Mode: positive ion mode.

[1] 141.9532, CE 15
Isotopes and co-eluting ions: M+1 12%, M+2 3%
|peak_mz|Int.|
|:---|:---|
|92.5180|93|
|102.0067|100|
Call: Likely inorganic or metal-containing ion. This scan alone may not settle the call. Confidence 0.78. RT = 45 s

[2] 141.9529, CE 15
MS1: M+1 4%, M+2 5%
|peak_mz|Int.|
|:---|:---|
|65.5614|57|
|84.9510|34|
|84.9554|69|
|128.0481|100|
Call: Likely inorganic or metal-containing ion. This scan alone may not settle the call. Confidence 0.76. RT = 186 s

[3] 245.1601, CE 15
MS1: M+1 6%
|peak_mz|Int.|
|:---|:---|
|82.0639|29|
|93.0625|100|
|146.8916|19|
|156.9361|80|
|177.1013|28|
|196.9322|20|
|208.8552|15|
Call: Likely multiply charged ion. Another ion of the same compound would help confirm this. Confidence 0.90. RT = 393 s

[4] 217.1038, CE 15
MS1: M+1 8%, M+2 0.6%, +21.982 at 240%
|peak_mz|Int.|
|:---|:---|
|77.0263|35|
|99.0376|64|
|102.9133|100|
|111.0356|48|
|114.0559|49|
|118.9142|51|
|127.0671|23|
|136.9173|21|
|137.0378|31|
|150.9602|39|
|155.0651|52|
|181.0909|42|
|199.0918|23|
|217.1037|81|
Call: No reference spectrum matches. No confident formula. Neutral losses: H2O to 199.0918. RT = 465 s

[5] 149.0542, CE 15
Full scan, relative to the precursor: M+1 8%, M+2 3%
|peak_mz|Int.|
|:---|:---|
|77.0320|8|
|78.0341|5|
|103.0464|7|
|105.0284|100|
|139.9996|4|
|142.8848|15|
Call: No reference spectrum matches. Formula candidates: C4H9N2O4+ (43% of fragment height). RT = 506 s

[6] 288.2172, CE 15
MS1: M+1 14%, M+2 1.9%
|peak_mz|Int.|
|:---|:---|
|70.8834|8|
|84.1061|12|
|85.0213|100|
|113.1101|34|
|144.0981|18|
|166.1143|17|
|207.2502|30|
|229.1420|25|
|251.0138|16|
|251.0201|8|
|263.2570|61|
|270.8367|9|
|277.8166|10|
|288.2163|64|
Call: Ion formula probably C15H30NO4+. This scan alone may not settle the call. Much of the strong signal is not assigned to this ion. RT = 538 s

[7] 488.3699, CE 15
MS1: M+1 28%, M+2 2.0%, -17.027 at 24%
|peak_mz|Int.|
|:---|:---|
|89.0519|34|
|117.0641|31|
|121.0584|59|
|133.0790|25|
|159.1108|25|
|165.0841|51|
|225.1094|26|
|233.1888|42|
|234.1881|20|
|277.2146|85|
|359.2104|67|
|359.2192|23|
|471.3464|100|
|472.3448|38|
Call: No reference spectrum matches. No confident formula. Neutral losses: NH3 to 471.3464. RT = 723 s

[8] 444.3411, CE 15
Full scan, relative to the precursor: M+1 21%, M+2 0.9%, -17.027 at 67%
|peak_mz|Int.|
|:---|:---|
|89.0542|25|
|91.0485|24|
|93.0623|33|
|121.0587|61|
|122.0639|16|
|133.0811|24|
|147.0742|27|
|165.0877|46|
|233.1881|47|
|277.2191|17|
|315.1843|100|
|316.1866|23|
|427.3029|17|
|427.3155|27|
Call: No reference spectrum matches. No confident formula. Neutral losses: NH3 to 427.3155. RT = 723 s

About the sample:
Mass spectrometer: Waters SYNAPT G2-S
